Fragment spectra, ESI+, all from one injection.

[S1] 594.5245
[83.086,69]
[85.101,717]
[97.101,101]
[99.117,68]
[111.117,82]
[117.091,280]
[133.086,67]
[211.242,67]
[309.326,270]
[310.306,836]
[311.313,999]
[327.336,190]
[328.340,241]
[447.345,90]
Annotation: Low-mass fragments fit 117.091 C6H13O2+, 111.117 C8H15+, 97.101 C7H13+, 85.101 C6H13+, 83.086 C6H11+. Retention 6.9 min.

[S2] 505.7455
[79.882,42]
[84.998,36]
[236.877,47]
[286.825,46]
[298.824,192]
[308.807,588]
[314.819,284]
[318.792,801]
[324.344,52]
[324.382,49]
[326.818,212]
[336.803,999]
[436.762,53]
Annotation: Likely inorganic or metal-containing ion. Retention 8.0 min.

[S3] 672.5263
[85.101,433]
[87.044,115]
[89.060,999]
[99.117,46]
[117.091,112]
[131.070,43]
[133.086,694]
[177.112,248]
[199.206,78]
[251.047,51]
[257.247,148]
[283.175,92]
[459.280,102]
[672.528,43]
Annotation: Main product ions: 133.086 C6H13O3+, 89.060 C4H9O2+. Likely formula C34H70O11 ([M+NH4]+, ion C34H74NO11+). Class: Organooxygen compounds. Retention 5.7 min.
Ranked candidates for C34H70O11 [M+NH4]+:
  CCCCCCCCCCCCCCOCCOCCOCCOCCOCCOCCOCCOCCOCCOCCO: 28%
  CCCCCCCCCCCCC(C)OCCOCCOCCOCCOCCOCCOCCOCCOCCOCCO (in silico): 5%
  other: 67%

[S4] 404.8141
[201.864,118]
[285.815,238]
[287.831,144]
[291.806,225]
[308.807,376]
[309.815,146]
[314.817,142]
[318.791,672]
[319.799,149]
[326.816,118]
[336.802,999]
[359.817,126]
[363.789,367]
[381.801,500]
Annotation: Likely inorganic or metal-containing ion. Retention 7.9 min.

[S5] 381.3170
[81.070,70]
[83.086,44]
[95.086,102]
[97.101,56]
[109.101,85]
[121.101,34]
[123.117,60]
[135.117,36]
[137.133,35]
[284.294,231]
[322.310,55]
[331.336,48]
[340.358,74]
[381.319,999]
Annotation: Low-mass fragments fit 123.117 C9H15+, 109.101 C8H13+, 97.101 C7H13+, 95.086 C7H11+, 81.070 C6H9+. Retention 6.3 min.

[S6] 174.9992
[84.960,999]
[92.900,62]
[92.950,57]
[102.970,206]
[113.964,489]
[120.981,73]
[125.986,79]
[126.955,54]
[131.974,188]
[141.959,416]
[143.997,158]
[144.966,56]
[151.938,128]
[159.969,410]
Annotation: Likely inorganic or metal-containing ion. Retention 7.9 min.

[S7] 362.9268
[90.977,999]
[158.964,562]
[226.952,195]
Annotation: Likely inorganic or metal-containing ion. Retention 7.7 min.

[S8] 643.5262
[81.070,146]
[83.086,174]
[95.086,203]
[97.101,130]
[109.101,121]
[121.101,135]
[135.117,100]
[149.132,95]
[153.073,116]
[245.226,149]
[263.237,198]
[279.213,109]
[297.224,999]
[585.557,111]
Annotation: Low-mass fragments fit 121.101 C9H13+, 97.101 C7H13+, 95.086 C7H11+, 83.086 C6H11+, 81.070 C6H9+. Retention 7.4 min.

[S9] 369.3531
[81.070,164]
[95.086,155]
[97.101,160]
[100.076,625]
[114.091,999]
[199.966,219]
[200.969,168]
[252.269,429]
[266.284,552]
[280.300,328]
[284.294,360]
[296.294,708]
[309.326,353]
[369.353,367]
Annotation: Low-mass fragments fit 114.091 C6H12NO+, 100.076 C5H10NO+, 97.101 C7H13+, 95.086 C7H11+, 81.070 C6H9+. Retention 6.3 min.

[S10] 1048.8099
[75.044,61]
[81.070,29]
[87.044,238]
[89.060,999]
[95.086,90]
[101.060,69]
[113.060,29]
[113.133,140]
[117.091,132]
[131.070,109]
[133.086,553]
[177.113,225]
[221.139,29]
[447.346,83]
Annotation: Low-mass fragments fit 133.086 C6H13O3+, 117.091 C6H13O2+, 113.133 C8H17+, 89.060 C4H9O2+, 87.044 C4H7O2+. Commonly read as 133.086 (polyethylene glycol unit), 89.060 (polyethylene glycol unit), though other structures fit. Retention 6.5 min.

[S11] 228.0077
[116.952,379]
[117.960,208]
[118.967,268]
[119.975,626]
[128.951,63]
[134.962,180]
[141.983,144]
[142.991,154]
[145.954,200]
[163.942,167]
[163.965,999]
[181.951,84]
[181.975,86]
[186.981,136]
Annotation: Likely inorganic or metal-containing ion. Retention 7.8 min.

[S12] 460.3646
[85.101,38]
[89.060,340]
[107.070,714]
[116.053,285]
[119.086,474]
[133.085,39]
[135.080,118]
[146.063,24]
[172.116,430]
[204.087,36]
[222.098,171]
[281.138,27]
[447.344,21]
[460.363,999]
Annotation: Low-mass fragments fit 135.080 C9H11O+, 119.086 C9H11+, 107.070 C4H11O3+, 89.060 C4H9O2+, 85.101 C6H13+. Commonly read as 89.060 (polyethylene glycol unit), though other structures fit. Retention 7.5 min.

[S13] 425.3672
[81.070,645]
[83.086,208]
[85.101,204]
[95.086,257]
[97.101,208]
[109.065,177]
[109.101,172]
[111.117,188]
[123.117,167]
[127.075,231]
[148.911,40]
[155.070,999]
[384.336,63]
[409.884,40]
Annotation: Low-mass fragments fit 155.070 C8H11O3+, 127.075 C7H11O2+, 97.101 C7H13+, 95.086 C7H11+, 81.070 C6H9+. Retention 6.7 min.

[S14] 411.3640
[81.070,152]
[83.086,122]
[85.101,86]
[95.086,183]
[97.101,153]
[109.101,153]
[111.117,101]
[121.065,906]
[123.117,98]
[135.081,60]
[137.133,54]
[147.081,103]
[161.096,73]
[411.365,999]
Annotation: Low-mass fragments fit 121.065 C8H9O+, 109.101 C8H13+, 97.101 C7H13+, 95.086 C7H11+, 81.070 C6H9+. Formula candidates: C26H51OS+ 0.14. Retention 7.1 min.

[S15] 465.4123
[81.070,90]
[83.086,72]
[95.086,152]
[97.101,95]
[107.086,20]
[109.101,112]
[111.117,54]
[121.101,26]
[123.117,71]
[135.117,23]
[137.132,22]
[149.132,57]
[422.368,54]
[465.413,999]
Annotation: Low-mass fragments fit 109.101 C8H13+, 97.101 C7H13+, 95.086 C7H11+, 83.086 C6H11+, 81.070 C6H9+. Formula candidates: C30H57OS+ 0.33. Retention 7.6 min.

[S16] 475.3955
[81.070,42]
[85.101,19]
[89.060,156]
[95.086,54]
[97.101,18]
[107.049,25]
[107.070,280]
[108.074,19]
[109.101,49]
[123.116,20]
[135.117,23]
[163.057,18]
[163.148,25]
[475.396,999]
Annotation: Low-mass fragments fit 109.101 C8H13+, 107.070 C4H11O3+, 95.086 C7H11+, 89.060 C4H9O2+, 81.070 C6H9+. Commonly read as 89.060 (polyethylene glycol unit), though other structures fit. Retention 7.3 min.

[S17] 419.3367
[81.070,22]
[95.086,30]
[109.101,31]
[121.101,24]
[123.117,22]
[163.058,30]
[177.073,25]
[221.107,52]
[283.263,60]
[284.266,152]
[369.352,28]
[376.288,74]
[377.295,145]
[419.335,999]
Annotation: Low-mass fragments fit 123.117 C9H15+, 121.101 C9H13+, 109.101 C8H13+, 95.086 C7H11+, 81.070 C6H9+. Retention 6.4 min.

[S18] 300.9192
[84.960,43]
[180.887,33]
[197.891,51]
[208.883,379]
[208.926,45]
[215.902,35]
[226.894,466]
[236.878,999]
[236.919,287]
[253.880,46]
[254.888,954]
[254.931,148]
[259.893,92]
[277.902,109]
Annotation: Likely inorganic or metal-containing ion. Retention 7.9 min.

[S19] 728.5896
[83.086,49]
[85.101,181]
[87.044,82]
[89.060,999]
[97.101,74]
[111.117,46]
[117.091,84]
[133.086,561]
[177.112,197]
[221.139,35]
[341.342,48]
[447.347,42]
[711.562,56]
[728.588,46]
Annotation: Main product ions: 117.091 C6H13O2+, 97.101 C7H13+, 87.044 C4H7O2+, 85.101 C6H13+. Tentatively CCCCCCCCCCCCCCCCCCOCCOCCOCCOCCOCCOCCOCCOCCOCCOCCO or a related isomer (C38H78O11, [M+NH4]+). Retention 6.2 min.
Ranked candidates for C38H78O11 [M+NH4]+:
  CCCCCCCCCCCCCCCCCCOCCOCCOCCOCCOCCOCCOCCOCCOCCOCCO: 53%
  other: 47%

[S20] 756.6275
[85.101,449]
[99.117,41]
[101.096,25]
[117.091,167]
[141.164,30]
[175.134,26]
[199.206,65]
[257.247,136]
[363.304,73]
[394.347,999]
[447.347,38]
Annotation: Formula candidates: C44H87NO6P+ 0.85; C51H82NO3+ 0.14. If C44H87NO6P+: fragments: 394.347 C28H44N+, 117.091 C6H13O2+, 85.101 C6H13+. Retention 6.4 min.

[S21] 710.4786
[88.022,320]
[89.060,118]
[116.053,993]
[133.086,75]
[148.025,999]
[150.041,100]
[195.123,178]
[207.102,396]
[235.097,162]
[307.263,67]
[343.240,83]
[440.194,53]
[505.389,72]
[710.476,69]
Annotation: Low-mass fragments fit 133.086 C6H13O3+, 89.060 C4H9O2+. Retention 7.2 min.

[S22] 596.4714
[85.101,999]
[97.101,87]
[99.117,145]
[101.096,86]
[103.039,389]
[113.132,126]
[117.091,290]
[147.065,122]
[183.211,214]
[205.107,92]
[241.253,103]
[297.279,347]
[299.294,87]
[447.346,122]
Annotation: Low-mass fragments fit 117.091 C6H13O2+, 113.132 C8H17+, 103.039 C4H7O3+, 99.117 C7H15+, 85.101 C6H13+. Formula candidates: C35H66NO4S+ 0.12; C31H66NO9+ 0.11. Retention 5.9 min.

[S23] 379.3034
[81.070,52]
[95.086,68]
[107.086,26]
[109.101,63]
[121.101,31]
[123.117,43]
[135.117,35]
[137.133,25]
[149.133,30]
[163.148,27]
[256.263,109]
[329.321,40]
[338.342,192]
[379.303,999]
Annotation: Low-mass fragments fit 135.117 C10H15+, 123.117 C9H15+, 109.101 C8H13+, 95.086 C7H11+, 81.070 C6H9+. Retention 6.1 min.

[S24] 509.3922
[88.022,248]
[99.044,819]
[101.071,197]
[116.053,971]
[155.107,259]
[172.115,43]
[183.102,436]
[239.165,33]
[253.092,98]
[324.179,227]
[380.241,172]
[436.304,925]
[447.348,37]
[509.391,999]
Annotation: Low-mass fragments fit 155.107 C9H15O2+, 101.071 C4H9N2O+, 99.044 C5H7O2+. Retention 6.6 min.

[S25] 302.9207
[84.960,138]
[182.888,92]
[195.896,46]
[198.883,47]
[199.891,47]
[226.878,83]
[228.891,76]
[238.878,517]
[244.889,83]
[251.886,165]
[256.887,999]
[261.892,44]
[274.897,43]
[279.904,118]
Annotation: Likely inorganic or metal-containing ion. Retention 7.8 min.

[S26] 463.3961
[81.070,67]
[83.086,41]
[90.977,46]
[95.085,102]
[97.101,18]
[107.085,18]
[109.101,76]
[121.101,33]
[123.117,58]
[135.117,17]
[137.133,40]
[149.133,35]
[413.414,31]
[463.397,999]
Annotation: Low-mass fragments fit 123.117 C9H15+, 109.101 C8H13+, 95.085 C7H11+, 83.086 C6H11+, 81.070 C6H9+. Formula candidates: C30H55OS+ 0.41. Retention 7.4 min.

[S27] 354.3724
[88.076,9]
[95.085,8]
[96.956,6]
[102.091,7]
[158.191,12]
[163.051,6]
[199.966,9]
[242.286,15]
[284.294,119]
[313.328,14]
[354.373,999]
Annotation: Fragment formulas: 284.294 C18H38NO+, 158.191 C10H24N+, 88.076 C4H10NO+. Likely formula C23H47NO ([M+H]+, ion C23H48NO+). Retention 6.3 min.
Ranked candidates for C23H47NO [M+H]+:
  N-(3-methylbutyl)octadecanamide, CCCCCCCCCCCCCCCCCC(=O)NCCC(C)C: 30%
  amylamine-C18:0, CCCCCCCCCCCCCCCCCC(=O)NCCCCC: 19%
  N-pentan-3-yloctadecanamide, CCCCCCCCCCCCCCCCCC(=O)NC(CC)CC: 3%
  other: 48%

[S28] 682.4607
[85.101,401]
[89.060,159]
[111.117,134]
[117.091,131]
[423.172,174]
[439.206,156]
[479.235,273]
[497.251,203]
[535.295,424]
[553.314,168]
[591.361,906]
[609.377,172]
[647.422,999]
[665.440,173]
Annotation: Low-mass fragments fit 117.091 C6H13O2+, 111.117 C8H15+, 89.060 C4H9O2+, 85.101 C6H13+. Commonly read as 89.060 (polyethylene glycol unit), though other structures fit. Retention 6.4 min.

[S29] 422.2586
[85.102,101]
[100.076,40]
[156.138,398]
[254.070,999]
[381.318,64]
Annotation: Low-mass fragments fit 156.138 C9H18NO+. Formula candidates: C20H40NO6S+ 0.14. Retention 6.5 min.

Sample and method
Organism: Amycolatopsis
Instrument: Q-Exactive
Preparation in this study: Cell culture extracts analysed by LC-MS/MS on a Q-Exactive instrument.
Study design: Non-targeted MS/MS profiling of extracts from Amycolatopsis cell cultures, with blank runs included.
This injection: material: cell culture extract; method: Q-Exactive LC-MS/MS
Title: Amycolatopsis Extracts
